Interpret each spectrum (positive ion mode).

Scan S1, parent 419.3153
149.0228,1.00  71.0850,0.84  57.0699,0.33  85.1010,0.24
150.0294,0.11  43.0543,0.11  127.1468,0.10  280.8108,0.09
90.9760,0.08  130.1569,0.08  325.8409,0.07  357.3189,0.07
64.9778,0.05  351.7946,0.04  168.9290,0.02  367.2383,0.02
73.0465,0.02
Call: Formula candidates: C26H43O4+ (score 0.77, explains 50%). Top candidate: [M+H]+ of C26H42O4. If C26H43O4+: fragments: 149.0228 C8H5O3+, 85.1010 C6H13+, 71.0850 C5H11+, 57.0699 C4H9+, 43.0543 C3H7+. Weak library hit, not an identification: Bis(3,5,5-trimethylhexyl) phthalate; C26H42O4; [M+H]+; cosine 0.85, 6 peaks.

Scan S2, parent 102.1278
58.0653,1.00 [C3H8N+ (C3H8 lost)]  46.0655,0.73 [C2H8N+ (C4H8 lost)]  102.1275,0.65 [C6H16N+ (precursor)]  74.0965,0.55 [C4H12N+ (C2H4 lost)]
72.0810,0.19 [C4H10N+ (C2H6 lost)]  44.0500,0.12 [C2H6N+ (C4H10 lost)]  57.0700,0.12 [C4H9+ (C2H7N lost)]  41.0392,0.08 [C3H5+ (C3H11N lost)]
87.0662,0.04  57.9339,0.04  83.9288,0.03  55.9350,0.03
46.0290,0.03  72.9367,0.03
Call: [M+H]+ of C6H15N, probably Triethylamine, CCN(CC)CC. Likely class: Organonitrogen compounds. Confidence 0.80.
Ranked candidates for C6H15N [M+H]+: Triethylamine, CCN(CC)CC (0.80) | none of these (0.20)

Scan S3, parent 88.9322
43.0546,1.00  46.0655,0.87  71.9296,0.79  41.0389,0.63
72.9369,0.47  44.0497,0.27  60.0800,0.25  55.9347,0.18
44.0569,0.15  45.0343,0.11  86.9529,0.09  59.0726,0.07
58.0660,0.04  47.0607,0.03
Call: Likely iron adduct ion: FeHO2+. Confidence 0.97.

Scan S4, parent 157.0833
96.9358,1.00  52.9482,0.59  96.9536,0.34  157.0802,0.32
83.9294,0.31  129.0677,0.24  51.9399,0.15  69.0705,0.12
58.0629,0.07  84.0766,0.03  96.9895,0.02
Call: Reads as inorganic or metal-containing ion. Confidence 0.80.

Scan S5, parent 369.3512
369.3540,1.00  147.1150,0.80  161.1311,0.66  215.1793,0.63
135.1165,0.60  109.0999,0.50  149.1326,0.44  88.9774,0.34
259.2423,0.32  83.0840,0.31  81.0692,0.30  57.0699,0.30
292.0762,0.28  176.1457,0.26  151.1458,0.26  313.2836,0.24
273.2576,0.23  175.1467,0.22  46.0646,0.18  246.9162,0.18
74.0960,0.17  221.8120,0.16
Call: Low-mass fragments fit 149.1326 C11H17+, 135.1165 C10H15+, 81.0692 C6H9+, 74.0960 C4H12N+, 57.0699 C4H9+, 46.0646 C2H8N+. No formula scored well. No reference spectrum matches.

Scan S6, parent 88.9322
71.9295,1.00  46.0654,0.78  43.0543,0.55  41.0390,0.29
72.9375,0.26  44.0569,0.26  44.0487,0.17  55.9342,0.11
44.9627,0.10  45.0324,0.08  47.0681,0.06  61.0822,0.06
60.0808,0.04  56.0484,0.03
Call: Likely iron adduct ion: FeHO2+. Confidence 0.97.

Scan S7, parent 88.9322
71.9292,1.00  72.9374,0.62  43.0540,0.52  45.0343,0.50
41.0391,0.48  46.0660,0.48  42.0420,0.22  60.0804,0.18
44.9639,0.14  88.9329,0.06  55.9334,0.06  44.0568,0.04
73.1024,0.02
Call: Likely iron adduct ion: FeHO2+. Confidence 0.97.

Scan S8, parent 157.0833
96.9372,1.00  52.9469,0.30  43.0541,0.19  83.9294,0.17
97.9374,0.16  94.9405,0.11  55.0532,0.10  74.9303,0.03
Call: Reads as inorganic or metal-containing ion. Confidence 0.80.

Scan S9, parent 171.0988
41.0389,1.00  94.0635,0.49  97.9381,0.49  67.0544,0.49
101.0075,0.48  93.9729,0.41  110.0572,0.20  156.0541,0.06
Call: No formula scored well. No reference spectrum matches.

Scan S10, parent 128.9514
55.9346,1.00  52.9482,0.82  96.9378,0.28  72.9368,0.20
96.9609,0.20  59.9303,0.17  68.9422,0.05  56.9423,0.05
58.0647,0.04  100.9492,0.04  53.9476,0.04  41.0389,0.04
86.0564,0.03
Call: Reads as inorganic or metal-containing ion. Confidence 0.80.

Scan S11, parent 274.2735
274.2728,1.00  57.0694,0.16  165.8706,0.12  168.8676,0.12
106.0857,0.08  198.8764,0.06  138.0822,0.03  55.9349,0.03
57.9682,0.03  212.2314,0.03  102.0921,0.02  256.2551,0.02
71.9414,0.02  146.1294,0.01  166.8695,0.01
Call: Ion C16H36NO2+, likely [M+H]+ of C16H35NO2; structure open.

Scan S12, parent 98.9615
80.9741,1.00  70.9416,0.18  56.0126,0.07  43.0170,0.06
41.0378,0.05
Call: Reads as inorganic or metal-containing ion. Confidence 0.80.

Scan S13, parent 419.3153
71.0853,1.00 [C5H11+]  149.0229,0.98 [C8H5O3+]  85.1008,0.86 [C6H13+]  57.0706,0.30 [C4H9+]
387.8028,0.17  282.9086,0.15  64.9787,0.13  150.0229,0.09
153.9472,0.08  204.9575,0.07  282.7984,0.06  267.8673,0.06
237.0734,0.06  119.9549,0.06  46.0644,0.05  90.9767,0.05
368.7941,0.04  375.1805,0.03  405.4582,0.03  253.7998,0.03
149.1464,0.03  327.0833,0.03
Call: Tentative composition C26H43O4+. This spectrum alone may not be enough to confirm it. Confidence 0.75.

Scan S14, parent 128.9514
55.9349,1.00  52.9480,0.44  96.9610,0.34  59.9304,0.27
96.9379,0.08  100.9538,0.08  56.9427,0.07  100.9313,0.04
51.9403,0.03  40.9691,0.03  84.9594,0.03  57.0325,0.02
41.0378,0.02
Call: Reads as inorganic or metal-containing ion. Confidence 0.80.

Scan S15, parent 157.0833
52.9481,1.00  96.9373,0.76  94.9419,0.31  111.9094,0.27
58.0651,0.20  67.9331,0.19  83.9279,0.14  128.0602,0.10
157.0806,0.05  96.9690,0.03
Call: Reads as inorganic or metal-containing ion. Confidence 0.80.

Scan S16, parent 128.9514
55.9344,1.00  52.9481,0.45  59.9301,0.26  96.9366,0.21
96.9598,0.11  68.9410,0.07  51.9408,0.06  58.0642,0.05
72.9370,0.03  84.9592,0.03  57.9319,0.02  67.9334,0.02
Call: Reads as inorganic or metal-containing ion. Confidence 0.80.

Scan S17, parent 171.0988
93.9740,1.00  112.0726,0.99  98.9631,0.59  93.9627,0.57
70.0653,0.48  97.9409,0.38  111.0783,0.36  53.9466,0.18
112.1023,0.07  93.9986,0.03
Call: Precursor loses C2H4O2 to 111.0783. No formula scored well. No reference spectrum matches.

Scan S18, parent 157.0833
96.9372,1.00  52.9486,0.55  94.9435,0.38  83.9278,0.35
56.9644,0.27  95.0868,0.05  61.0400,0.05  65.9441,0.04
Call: Reads as inorganic or metal-containing ion. Confidence 0.80.

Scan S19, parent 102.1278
102.1272,1.00 [C6H16N+ (precursor)]  58.0654,0.98 [C3H8N+ (C3H8 lost)]  74.0964,0.81 [C4H12N+ (C2H4 lost)]  46.0651,0.59 [C2H8N+ (C4H8 lost)]
72.0810,0.25 [C4H10N+ (C2H6 lost)]  41.0387,0.17 [C3H5+ (C3H11N lost)]  44.0497,0.16 [C2H6N+ (C4H10 lost)]  43.0542,0.07 [C3H7+ (C3H9N lost)]
56.0494,0.06  59.0719,0.05  57.0693,0.04 [C4H9+ (C2H7N lost)]  59.9302,0.04
72.9366,0.03  71.9289,0.02  57.9341,0.02
Call: [M+H]+ of C6H15N, probably Triethylamine, CCN(CC)CC. Likely class: Organonitrogen compounds. Confidence 0.80.
Ranked candidates for C6H15N [M+H]+: Triethylamine, CCN(CC)CC (0.80) | none of these (0.20)

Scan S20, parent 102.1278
58.0652,1.00 [C3H8N+ (C3H8 lost)]  74.0962,0.80 [C4H12N+ (C2H4 lost)]  102.1274,0.60 [C6H16N+ (precursor)]  46.0653,0.53 [C2H8N+ (C4H8 lost)]
72.0811,0.32 [C4H10N+ (C2H6 lost)]  41.0391,0.12 [C3H5+ (C3H11N lost)]  74.0591,0.06  44.0495,0.05 [C2H6N+ (C4H10 lost)]
46.0285,0.05  57.0696,0.04 [C4H9+ (C2H7N lost)]  73.9374,0.04  72.0437,0.04
85.9369,0.03  73.0873,0.03  87.0666,0.02
Call: [M+H]+ of C6H15N, probably Triethylamine, CCN(CC)CC. Likely class: Organonitrogen compounds. Confidence 0.80.
Ranked candidates for C6H15N [M+H]+: Triethylamine, CCN(CC)CC (0.80) | none of these (0.20)

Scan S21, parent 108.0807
108.0799,1.00 [C7H10N+ (precursor)]  67.0551,0.21  92.0492,0.15 [C6H6N+ (CH4 lost)]  80.0494,0.11 [C5H6N+ (C2H4 lost)]
65.0388,0.11 [C5H5+ (C2H5N lost)]  93.0555,0.10  77.0388,0.06 [C6H5+ (CH5N lost)]  41.0395,0.06 [C3H5+ (C4H5N lost)]
81.0687,0.06 [C6H9+ (HCN lost)]  42.0326,0.01  53.0370,0.01
Call: Tentative composition C7H10N+. This spectrum alone may not be enough to confirm it. Confidence 0.84.

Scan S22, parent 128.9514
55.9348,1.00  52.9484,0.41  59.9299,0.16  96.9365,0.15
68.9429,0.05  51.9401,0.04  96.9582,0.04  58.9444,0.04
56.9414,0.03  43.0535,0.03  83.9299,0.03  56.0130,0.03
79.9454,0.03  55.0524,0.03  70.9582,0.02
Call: Reads as inorganic or metal-containing ion. Confidence 0.80.

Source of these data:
Sample origin: Homo sapiens
Acquired on: 6545 Q-TOF LC/MS
Project: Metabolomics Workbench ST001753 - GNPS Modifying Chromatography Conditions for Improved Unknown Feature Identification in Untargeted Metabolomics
Tags: GNPS
Accession: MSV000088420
